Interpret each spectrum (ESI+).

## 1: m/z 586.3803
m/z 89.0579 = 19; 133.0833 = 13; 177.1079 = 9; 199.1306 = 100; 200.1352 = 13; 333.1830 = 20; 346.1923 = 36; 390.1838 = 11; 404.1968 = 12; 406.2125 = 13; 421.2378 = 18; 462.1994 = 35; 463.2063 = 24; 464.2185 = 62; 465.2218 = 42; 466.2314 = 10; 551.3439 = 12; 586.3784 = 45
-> Best ion formula, uncertain: C27H56NO12+. This scan alone may not settle the call. Some main peaks are unassigned, so the spectrum may be mixed. Retention time: 4.1 min.

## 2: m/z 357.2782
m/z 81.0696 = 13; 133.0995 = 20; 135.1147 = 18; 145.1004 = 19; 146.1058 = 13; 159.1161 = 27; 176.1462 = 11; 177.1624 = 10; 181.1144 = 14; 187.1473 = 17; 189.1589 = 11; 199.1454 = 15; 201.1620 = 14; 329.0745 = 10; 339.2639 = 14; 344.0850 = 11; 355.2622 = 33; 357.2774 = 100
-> Best ion formula, uncertain: C24H37O2+. Retention time: 4.2 min.

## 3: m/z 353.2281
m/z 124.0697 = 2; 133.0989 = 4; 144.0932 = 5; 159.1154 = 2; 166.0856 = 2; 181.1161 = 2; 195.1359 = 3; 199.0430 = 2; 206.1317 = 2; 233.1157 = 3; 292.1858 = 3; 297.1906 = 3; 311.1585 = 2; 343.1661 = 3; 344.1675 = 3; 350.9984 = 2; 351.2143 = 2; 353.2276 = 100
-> Best ion formula, uncertain: C20H33O5+. This scan alone may not settle the call. Retention time: 4.2 min.

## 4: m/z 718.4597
m/z 89.0576 = 12 [C4H9O2+]; 117.0871 = 5; 124.0751 = 5; 133.0820 = 22; 163.1077 = 5; 169.0844 = 8 [C9H13O3+]; 177.0995 = 6; 199.1319 = 100 [C11H19O3+]; 200.1371 = 5; 263.1588 = 5; 291.1443 = 6; 391.1966 = 5; 562.3297 = 4; 589.2992 = 4 [C25H49O15+ loss of C8H19N]; 683.4175 = 14 [C33H63O14+ loss of H2O + NH3]; 684.4232 = 6; 715.3688 = 4; 718.4617 = 89
-> Best ion formula, uncertain: C33H68NO15+. This scan alone may not settle the call. Retention time: 4.2 min.

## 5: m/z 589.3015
m/z 199.1306 = 26 [C11H19O3+]; 333.1829 = 11 [C23H25O2+]; 343.1637 = 8; 344.1725 = 6 [C22H22N3O+]; 346.1902 = 19 [C22H24N3O+]; 347.1927 = 6; 348.2055 = 6 [C22H26N3O+]; 392.1950 = 6; 406.2142 = 10 [C29H28NO+ loss of C4H13N3O5]; 421.2350 = 7; 462.2021 = 10; 463.2063 = 9 [C28H31O6+ loss of C5H10N4]; 464.2158 = 38; 465.2227 = 29 [C28H33O6+ loss of C5H8N4]; 466.2283 = 13; 586.3806 = 16; 587.2859 = 34; 589.3014 = 100 [C33H41N4O6+ (precursor)]
-> Best ion formula, uncertain: C33H41N4O6+. Class: Tetrapyrroles and derivatives. Retention time: 4.1 min.
Structure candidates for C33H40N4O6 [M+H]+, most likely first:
C=CC1=C(C)C(CC2=NC(=Cc3[nH]c(CC4NC(=O)C(C)=C4CC)c(C)c3CCC(=O)O)C(CCC(=O)O)=C2C)NC1=O (0.39)
not listed (0.61)

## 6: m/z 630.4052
m/z 87.0417 = 5 [C4H7O2+]; 89.0585 = 12 [C4H9O2+]; 102.0648 = 4; 133.0842 = 10; 155.0991 = 4; 177.1090 = 6 [C8H17O4+]; 199.1309 = 100 [C11H19O3+]; 200.1346 = 9; 243.1550 = 3; 254.1469 = 3; 287.1778 = 4 [C22H23+]; 331.2171 = 3; 352.2191 = 3; 509.2424 = 3; 595.3685 = 7 [C29H55O12+ loss of H2O + NH3]; 627.2861 = 3; 627.3558 = 4; 630.4061 = 59 [C29H60NO13+ (precursor)]
-> Likely formula C29H56O13 ([M+NH4]+, ion C29H60NO13+). Retention time: 4.2 min.

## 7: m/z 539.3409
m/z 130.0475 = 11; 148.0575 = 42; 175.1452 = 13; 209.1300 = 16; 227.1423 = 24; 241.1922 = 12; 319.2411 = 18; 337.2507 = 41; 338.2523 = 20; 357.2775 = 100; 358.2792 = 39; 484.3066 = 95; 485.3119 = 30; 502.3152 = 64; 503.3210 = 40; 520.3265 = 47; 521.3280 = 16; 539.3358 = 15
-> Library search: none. Ranked ion formulas (unconfirmed): C27H47N4O7+ (100% of fragment height). Losses from the precursor: 2 H2O to 503.3210. Retention time: 4.2 min.

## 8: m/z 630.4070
m/z 89.0585 = 10 [C4H9O2+]; 124.0793 = 4; 133.0844 = 16; 166.0854 = 4 [C9H12NO2+]; 177.1113 = 7 [C8H17O4+]; 183.1423 = 3; 199.0843 = 3; 199.1309 = 100 [C11H19O3+]; 200.1322 = 18; 287.8386 = 4; 463.2969 = 4; 595.3683 = 12 [C29H55O12+ loss of H2O + NH3]; 615.2318 = 3; 618.3699 = 3; 627.2712 = 3; 628.2659 = 5; 628.3149 = 3; 630.4064 = 45 [C29H60NO13+ (precursor)]
-> Likely formula C29H56O13 ([M+NH4]+, ion C29H60NO13+). Retention time: 4.1 min.

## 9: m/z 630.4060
m/z 89.0566 = 23; 131.0671 = 4; 133.0831 = 15; 135.0991 = 2; 155.1027 = 4; 177.1085 = 6; 199.1312 = 100 [C11H19O3+]; 200.1351 = 12; 202.0813 = 2; 227.8056 = 2; 229.1428 = 3; 239.1451 = 3; 325.1481 = 4; 551.3458 = 3; 595.3684 = 17 [C29H55O12+ loss of H2O + NH3]; 596.3710 = 4; 627.2601 = 4; 630.4078 = 54 [C29H60NO13+ (precursor)]
-> Best ion formula, uncertain: C29H60NO13+. Retention time: 4.1 min.

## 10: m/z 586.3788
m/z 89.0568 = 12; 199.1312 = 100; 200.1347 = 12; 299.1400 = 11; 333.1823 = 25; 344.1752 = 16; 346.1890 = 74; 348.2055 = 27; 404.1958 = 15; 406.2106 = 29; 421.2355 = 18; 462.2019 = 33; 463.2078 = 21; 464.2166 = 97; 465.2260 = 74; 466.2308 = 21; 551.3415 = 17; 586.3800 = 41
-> Best ion formula, uncertain: C27H56NO12+. This scan alone may not settle the call. Some main peaks are unassigned, so the spectrum may be mixed. Retention time: 4.1 min.

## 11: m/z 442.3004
m/z 84.0479 = 2; 89.0562 = 3; 133.0823 = 4; 143.1046 = 100 [C8H15O2+ (*CCOC(=O)CCCCC)]; 144.1062 = 6; 149.0574 = 2; 151.1085 = 2; 187.1313 = 3; 197.0837 = 2; 221.1315 = 3; 274.1781 = 2; 406.2549 = 2; 424.2678 = 2; 425.2727 = 23 [C20H41O9+ loss of NH3]; 426.2715 = 4 [C19H40NO9+ loss of CH4]; 440.2461 = 3; 440.3359 = 2; 442.2970 = 16 [C20H44NO9+ (precursor)]
-> Likely CCCCCC(=O)OCCOCCOCCOCCOCCOCCOCCO (C20H40O9, [M+NH4]+). Class: Fatty Acyls. Retention time: 4.2 min.
Structure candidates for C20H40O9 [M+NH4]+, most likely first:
CCCCCC(=O)OCCOCCOCCOCCOCCOCCOCCO (0.72)
not listed (0.28)

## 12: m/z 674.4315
m/z 81.0305 = 2; 89.0570 = 11; 124.0778 = 4; 133.0821 = 11; 166.0819 = 3; 177.1130 = 8; 199.1316 = 81 [C11H19O3+]; 200.1333 = 13; 243.1525 = 2; 265.1630 = 3 [C12H25O6+]; 301.1512 = 7; 331.2103 = 4 [C17H31O6+]; 596.2373 = 2; 639.3931 = 13 [C31H59O13+ loss of H2O + NH3]; 640.4021 = 4; 641.3992 = 3; 672.4173 = 4; 674.4308 = 100 [C31H64NO14+ (precursor)]
-> Best ion formula, uncertain: C31H64NO14+. Retention time: 4.2 min.

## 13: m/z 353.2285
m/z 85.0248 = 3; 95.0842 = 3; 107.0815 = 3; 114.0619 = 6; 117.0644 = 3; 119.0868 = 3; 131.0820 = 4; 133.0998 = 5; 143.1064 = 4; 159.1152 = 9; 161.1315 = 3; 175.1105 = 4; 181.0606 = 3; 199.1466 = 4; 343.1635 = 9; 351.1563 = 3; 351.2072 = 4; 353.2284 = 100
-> Best ion formula, uncertain: C20H33O5+. This scan alone may not settle the call. Retention time: 4.1 min.

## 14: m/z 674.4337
m/z 89.0557 = 12; 102.0657 = 2; 109.0962 = 3; 133.0845 = 6; 146.0364 = 3; 155.1039 = 3; 177.1155 = 3; 180.0965 = 2; 199.1308 = 100 [C11H19O3+]; 200.1345 = 15; 319.1726 = 2; 329.1590 = 3; 593.3022 = 3; 611.3181 = 3; 639.3982 = 9; 640.3986 = 5; 671.2332 = 3; 674.4314 = 63 [C31H64NO14+ (precursor)]
-> Best ion formula, uncertain: C31H64NO14+. Retention time: 4.2 min.

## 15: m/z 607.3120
m/z 148.0738 = 43 [C9H10NO+]; 166.0842 = 100 [C9H12NO2+]; 167.0886 = 12; 180.1003 = 46 [C10H14NO2+]; 181.1021 = 11; 273.1563 = 13; 291.1693 = 62; 292.1717 = 17; 299.1410 = 10 [C22H19O+]; 303.1348 = 14; 303.1663 = 62; 304.1618 = 11 [C16H22N3O3+]; 305.1466 = 23; 357.1426 = 11; 482.2292 = 14; 587.2882 = 11; 605.2980 = 17; 607.3116 = 69 [C33H43N4O7+ (precursor)]
-> Best ion formula, uncertain: C33H43N4O7+. Class: Tetrapyrroles and derivatives. Retention time: 4.2 min.

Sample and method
Species: Homo sapiens
Acquired on: maXis
Study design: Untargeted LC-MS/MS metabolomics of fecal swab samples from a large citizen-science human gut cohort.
Clinical group: unhealthy (not otherwise specified)
Extract: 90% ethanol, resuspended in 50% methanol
Material: feces
Project: AmericanGut3K dataset
Repository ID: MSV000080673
